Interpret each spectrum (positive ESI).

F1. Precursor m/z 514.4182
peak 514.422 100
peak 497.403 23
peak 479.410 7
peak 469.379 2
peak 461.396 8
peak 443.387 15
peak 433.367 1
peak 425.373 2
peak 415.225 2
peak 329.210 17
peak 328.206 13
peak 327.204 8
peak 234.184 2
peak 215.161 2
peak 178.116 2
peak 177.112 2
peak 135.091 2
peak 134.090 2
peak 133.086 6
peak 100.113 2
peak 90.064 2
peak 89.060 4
Small ions: 100.113 C6H14N+, 89.060 C4H9O2+. Formula: undetermined. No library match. Retention time: 1.8 min.

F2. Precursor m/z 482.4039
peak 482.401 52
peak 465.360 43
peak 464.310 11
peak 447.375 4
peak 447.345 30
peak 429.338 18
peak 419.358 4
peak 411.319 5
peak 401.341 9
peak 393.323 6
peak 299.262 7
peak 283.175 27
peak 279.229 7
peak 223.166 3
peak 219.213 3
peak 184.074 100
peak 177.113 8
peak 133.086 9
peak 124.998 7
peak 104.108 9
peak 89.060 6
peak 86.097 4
Small ions: 104.108 C5H14NO+, 89.060 C4H9O2+. Formula: undetermined. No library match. Retention time: 1.3 min.

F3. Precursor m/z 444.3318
peak 444.332 100 "C24H46NO6+ (precursor)"
peak 427.306 91 "C24H43O6+ loss of NH3"
peak 427.261 4
peak 399.244 16
peak 399.217 9
peak 391.338 7
peak 383.967 12
peak 363.330 5
peak 315.180 75 "C16H27O6+"
peak 281.248 17 "C18H33O2+"
peak 277.222 12
peak 264.140 5
peak 263.118 4
peak 235.972 4
peak 233.191 15 "C16H25O+"
peak 209.112 13
peak 177.107 4
peak 165.091 17 "C10H13O2+"
peak 133.086 15
peak 121.062 11
peak 119.087 10
peak 89.059 6
[M+NH4]+ of C24H42O6; best candidate, uncertain: CC(C)(C)CC(C)(C)c1ccc(OCCOCCOCCOCCOCCO)cc1. Likely class: Benzene and substituted derivatives. This scan alone may not settle the call. Confidence 0.70. Retention time: 1.2 min.
Chance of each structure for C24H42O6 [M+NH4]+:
  CC(C)(C)CC(C)(C)c1ccc(OCCOCCOCCOCCOCCO)cc1: 70%
  CCCCCC(C)(C)c1ccc(OCCOCCOCCOCCOCCO)cc1: 3%
  not listed: 27%

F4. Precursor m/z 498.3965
peak 498.404 100 "C25H56NO8+ (precursor)"
peak 481.379 28 "C25H53O8+ loss of NH3"
peak 480.376 1
peak 480.348 3
peak 463.386 3
peak 463.368 1
peak 445.374 1
peak 445.348 3
peak 427.357 1
peak 417.374 2
peak 399.334 2
peak 399.219 1
peak 390.990 2
peak 372.978 5
peak 327.205 50 "C14H31O8+"
peak 295.222 3
peak 283.177 2 "C12H27O7+"
peak 177.111 4 "C8H17O4+"
peak 171.108 1
peak 133.087 11 "C6H13O3+"
peak 89.062 6
peak 59.064 1
Likely formula C25H52O8 ([M+NH4]+, ion C25H56NO8+). Likely class: Organooxygen compounds. Confidence 0.96. Retention time: 1.4 min.
Chance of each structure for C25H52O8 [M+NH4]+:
  CCCCCCCCCCCOCCOCCOCCOCCOCCOCCOCCO: 30%
  CCCCCCCCCC(C)OCCOCCOCCOCCOCCOCCOCCO (in silico): 6%
  not listed: 64%

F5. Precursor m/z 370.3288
peak 353.345 14
peak 353.292 12
peak 352.321 100 "C22H42NO2+ loss of H2O"
peak 335.296 73 "C22H39O2+ loss of H2O + NH3"
peak 317.286 13 "C22H37O+ loss of 2 H2O + NH3"
peak 317.280 5
peak 299.279 12
peak 228.203 7
peak 211.169 3
peak 179.148 3
peak 165.168 3
peak 151.151 6
peak 149.129 3
peak 133.098 11
peak 121.111 7
peak 109.099 2
peak 97.104 5
peak 95.088 15
peak 85.034 3
peak 81.073 13
peak 69.069 6 "C5H9+"
peak 67.056 17
Likely formula C22H43NO3 ([M+H]+, ion C22H44NO3+). Confidence 0.75. Retention time: 1.3 min.

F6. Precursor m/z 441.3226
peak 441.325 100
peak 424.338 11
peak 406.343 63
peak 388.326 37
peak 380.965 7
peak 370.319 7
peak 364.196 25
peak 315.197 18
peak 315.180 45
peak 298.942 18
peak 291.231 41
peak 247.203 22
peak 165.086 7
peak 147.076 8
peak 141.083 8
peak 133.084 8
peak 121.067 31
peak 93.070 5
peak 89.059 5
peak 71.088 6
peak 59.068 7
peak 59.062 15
Likely formula C25H44O6 ([M+H]+, ion C25H45O6+). Retention time: 1.7 min.

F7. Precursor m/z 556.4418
peak 556.443 100 "C28H62NO9+ (precursor)"
peak 539.422 14
peak 526.305 2
peak 521.421 21
peak 503.410 7
peak 498.347 20
peak 497.345 4
peak 485.398 2
peak 480.336 1
peak 467.391 1
peak 391.360 2 "C26H47O2+"
peak 379.286 1
peak 371.229 44 "C16H35O9+"
peak 343.263 1
peak 327.202 2 "C14H31O8+"
peak 283.177 2
peak 223.170 1
peak 221.138 2 "C10H21O5+"
peak 184.074 2
peak 177.112 7 "C8H17O4+"
peak 133.086 11 "C6H13O3+"
peak 89.061 6 "C4H9O2+"
Tentatively Octaethylene glycol monododecyl ether, CCCCCCCCCCCCOCCOCCOCCOCCOCCOCCOCCOCCO or a related isomer (C28H58O9, [M+NH4]+). Likely class: Organooxygen compounds. Confidence 0.60. Retention time: 1.7 min.
Chance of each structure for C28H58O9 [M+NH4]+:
  Octaethylene glycol monododecyl ether, CCCCCCCCCCCCOCCOCCOCCOCCOCCOCCOCCOCCO: 60%
  CCCCCCCCCCC(C)OCCOCCOCCOCCOCCOCCOCCOCCO (in silico): 3%
  not listed: 37%

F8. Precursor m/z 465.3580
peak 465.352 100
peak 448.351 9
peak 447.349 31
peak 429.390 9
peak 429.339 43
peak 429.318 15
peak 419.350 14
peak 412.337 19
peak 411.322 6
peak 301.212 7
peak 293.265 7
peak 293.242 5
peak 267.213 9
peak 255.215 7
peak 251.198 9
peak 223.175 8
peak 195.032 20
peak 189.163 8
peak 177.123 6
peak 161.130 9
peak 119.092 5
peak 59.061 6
Mass differences fit H2O to 447.349, 2 H2O to 429.339. Small ions: 59.061 C2H7N2+. Formula: undetermined. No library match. Retention time: 1.3 min.

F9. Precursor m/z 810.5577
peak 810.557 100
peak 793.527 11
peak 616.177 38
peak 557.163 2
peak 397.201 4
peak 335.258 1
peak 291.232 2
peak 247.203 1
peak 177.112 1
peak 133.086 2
Likely formula C41H76O14 ([M+NH4]+, ion C41H80NO14+). Retention time: 1.3 min.

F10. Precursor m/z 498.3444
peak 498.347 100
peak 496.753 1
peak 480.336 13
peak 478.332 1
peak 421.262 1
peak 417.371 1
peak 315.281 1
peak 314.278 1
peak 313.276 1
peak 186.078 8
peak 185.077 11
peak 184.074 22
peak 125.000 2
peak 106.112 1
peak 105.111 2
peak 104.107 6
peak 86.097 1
Mass differences fit H2O to 480.336. Small ions: 104.107 C5H14NO+, 86.097 C5H12N+. Formula: undetermined. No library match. Retention time: 1.7 min.

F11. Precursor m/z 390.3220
peak 390.321 6 "C21H44NO5+ (precursor)"
peak 373.296 17 "C21H41O5+ loss of NH3"
peak 355.286 100 "C21H39O4+ loss of H2O + NH3"
peak 299.260 6 "C18H35O3+ loss of C3H9NO2"
peak 281.248 16 "C18H33O2+"
peak 263.237 4 "C18H31O+"
peak 253.254 3
peak 245.227 3
peak 235.243 1
peak 196.039 2
peak 195.038 2
peak 161.134 1
peak 151.150 1
peak 137.133 1
peak 135.117 1
peak 113.096 2
peak 111.118 1
peak 109.102 1
peak 97.102 2
peak 95.086 2
peak 83.087 1
peak 81.071 1
Likely formula C21H40O5 ([M+NH4]+, ion C21H44NO5+). Likely class: Glycerolipids. Confidence 0.99. Retention time: 1.3 min.

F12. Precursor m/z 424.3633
peak 424.364 65 "C22H50NO6+ (precursor)"
peak 407.337 48 "C22H47O6+ loss of NH3"
peak 407.254 1
peak 239.150 100 "C10H23O6+"
peak 195.123 3
peak 177.112 7
peak 151.096 3
peak 133.086 25
peak 89.061 17
Likely Laureth-5, CCCCCCCCCCCCOCCOCCOCCOCCOCCO or a close isomer (C22H46O6, [M+NH4]+). Likely class: Organooxygen compounds. Confidence 0.78. Retention time: 1.8 min.
Chance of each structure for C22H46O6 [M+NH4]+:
  Laureth-5, CCCCCCCCCCCCOCCOCCOCCOCCOCCO: 78%
  CCCCCCCCCCC(C)OCCOCCOCCOCCOCCO: 4%
  not listed: 18%

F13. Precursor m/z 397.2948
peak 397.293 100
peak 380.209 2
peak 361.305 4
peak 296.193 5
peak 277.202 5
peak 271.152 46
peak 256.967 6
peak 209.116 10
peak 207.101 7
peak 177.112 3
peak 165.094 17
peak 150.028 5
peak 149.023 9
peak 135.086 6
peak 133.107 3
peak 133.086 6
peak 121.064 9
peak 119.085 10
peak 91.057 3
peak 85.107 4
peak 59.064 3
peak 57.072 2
Ion formula C23H41O5+; adduct and structure open. This ion alone may not settle the call. Retention time: 1.6 min.

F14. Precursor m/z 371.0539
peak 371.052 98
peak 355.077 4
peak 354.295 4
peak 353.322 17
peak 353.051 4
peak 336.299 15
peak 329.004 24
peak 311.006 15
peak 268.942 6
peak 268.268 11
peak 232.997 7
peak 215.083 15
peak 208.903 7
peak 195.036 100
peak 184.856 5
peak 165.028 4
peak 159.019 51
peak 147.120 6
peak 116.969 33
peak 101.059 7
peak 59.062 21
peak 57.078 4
Reads as metal adduct ion. This scan alone may not settle the call. Confidence 0.76. Retention time: 1.3 min.

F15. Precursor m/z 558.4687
peak 558.469 32 "C32H64NO6+ (precursor)"
peak 541.446 32 "C32H61O6+ loss of NH3"
peak 523.438 38 "C32H59O5+ loss of H2O + NH3"
peak 505.428 12 "C32H57O4+ loss of 2 H2O + NH3"
peak 487.412 3
peak 469.409 3
peak 317.269 61 "C18H37O4+"
peak 299.259 43 "C18H35O3+"
peak 281.248 100 "C18H33O2+"
peak 263.237 19 "C18H31O+"
peak 261.208 4 "C14H29O4+"
peak 253.251 3
peak 245.227 11 "C18H29+"
peak 225.186 11 "C14H25O2+"
peak 207.173 13 "C14H23O+"
peak 195.036 3
peak 189.163 11
peak 165.165 3
peak 155.142 3
peak 147.118 3
peak 133.100 3
peak 97.102 3
Ion formula probably C32H64NO6+. Confidence 0.89. Retention time: 1.9 min.

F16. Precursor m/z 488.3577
peak 488.356 100 "C26H50NO7+ (precursor)"
peak 471.334 49 "C26H47O7+ loss of NH3"
peak 453.370 5
peak 435.381 3
peak 435.362 2
peak 428.006 2
peak 417.371 12
peak 407.375 2
peak 391.336 3
peak 359.209 23 "C18H31O7+ (piece *c1ccc(OCCOCCOCCOCCOCCOCCO)cc1)"
peak 321.246 5
peak 282.263 4
peak 277.213 7
peak 233.191 4 "C16H25O+ (piece *CCOc1ccc(C(C)(C)CC(C)(C)C)cc1)"
peak 209.119 2 "C12H17O3+"
peak 177.108 1
peak 165.091 7 "C10H13O2+"
peak 147.081 3 "C10H11O+"
peak 133.085 7
peak 121.064 3
peak 89.059 4
peak 57.074 2
Likely CC(C)(C)CC(C)(C)c1ccc(OCCOCCOCCOCCOCCOCCO)cc1 (C26H46O7, [M+NH4]+). Likely class: Benzene and substituted derivatives. Confidence 0.76. Retention time: 1.2 min.
Chance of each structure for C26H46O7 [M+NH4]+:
  CC(C)(C)CC(C)(C)c1ccc(OCCOCCOCCOCCOCCOCCO)cc1: 76%
  not listed: 24%

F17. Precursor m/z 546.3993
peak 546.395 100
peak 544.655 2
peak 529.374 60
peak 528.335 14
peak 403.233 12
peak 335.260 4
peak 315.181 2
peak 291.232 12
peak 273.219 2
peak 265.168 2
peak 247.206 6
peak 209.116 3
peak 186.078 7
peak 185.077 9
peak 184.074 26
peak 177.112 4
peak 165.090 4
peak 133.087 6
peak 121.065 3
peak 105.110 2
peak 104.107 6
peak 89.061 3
Mass differences fit NH3 to 529.374. Small ions: 104.107 C5H14NO+, 89.061 C4H9O2+. Formula: undetermined. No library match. Retention time: 1.4 min.

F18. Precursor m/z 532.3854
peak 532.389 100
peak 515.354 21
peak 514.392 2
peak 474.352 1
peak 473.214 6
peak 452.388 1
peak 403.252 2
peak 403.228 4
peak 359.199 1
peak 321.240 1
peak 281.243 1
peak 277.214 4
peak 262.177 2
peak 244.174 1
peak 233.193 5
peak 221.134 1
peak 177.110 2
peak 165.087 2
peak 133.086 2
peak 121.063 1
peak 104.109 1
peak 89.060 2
Ion formula C28H54NO8+; adduct and structure open. This scan alone may not settle the call. Retention time: 1.3 min.

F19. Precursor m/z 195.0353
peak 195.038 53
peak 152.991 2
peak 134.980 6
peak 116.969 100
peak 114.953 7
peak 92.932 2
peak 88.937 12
Reads as inorganic or metal-containing ion. Confidence 0.80. Retention time: 1.3 min.

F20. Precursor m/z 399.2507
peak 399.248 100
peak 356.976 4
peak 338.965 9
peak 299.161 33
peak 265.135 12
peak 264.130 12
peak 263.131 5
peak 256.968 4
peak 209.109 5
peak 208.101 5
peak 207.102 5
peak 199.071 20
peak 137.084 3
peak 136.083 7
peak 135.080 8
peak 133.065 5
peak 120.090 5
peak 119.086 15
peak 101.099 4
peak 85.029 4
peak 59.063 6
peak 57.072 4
Small ions: 119.086 C9H11+, 85.029 C4H5O2+. Formula: undetermined. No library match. Retention time: 1.2 min.

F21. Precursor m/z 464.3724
peak 464.371 51 "C28H50NO4+ (precursor)"
peak 462.840 7
peak 447.345 100 "C28H47O4+ loss of NH3"
peak 447.171 16
peak 447.125 5
peak 429.338 43 "C28H45O3+ loss of H2O + NH3"
peak 411.324 42 "C28H43O2+ loss of 2 H2O + NH3"
peak 401.334 20
peak 393.311 8
peak 387.324 16 "C26H43O2+ loss of C2H7NO2"
peak 383.328 6
peak 223.169 82 "C14H23O2+"
peak 205.159 12 "C14H21O+"
peak 187.149 11 "C14H19+"
peak 167.104 8
peak 163.148 23 "C12H19+"
peak 153.090 5
peak 149.093 9
peak 135.079 8
peak 133.105 6
peak 131.084 6
peak 121.101 6 "C9H13+"
Likely formula C28H46O4 ([M+NH4]+, ion C28H50NO4+). Confidence 0.75. Retention time: 1.6 min.

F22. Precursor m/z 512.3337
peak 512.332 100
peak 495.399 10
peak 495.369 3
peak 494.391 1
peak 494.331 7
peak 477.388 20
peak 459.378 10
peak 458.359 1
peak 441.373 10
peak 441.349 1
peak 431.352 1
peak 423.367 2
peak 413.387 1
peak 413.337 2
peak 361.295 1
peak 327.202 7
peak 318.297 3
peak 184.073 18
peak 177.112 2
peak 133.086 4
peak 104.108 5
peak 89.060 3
Ion formula C24H51NO8P+; adduct and structure open. This scan alone may not settle the call. Retention time: 1.2 min.

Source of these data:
Organism: Homo sapiens
This injection: clinical group: bipolar disorder; method: positive mode QTOF; material: fasted plasma
Project: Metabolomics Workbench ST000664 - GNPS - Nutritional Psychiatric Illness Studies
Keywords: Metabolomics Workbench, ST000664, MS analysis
